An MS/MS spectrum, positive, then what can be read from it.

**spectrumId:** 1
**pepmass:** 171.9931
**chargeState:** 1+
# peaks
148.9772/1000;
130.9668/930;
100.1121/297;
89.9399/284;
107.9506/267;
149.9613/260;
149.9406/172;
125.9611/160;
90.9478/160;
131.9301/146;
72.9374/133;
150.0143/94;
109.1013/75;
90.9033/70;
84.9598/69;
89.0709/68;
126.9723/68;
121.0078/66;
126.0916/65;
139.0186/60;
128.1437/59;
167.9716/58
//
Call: Reads as iron adduct ion (FeC4H8N2O2+). (p = 0.93). Retention 9.3 min.

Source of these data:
Species: Homo sapiens
Acquired on: Q Exactive
Study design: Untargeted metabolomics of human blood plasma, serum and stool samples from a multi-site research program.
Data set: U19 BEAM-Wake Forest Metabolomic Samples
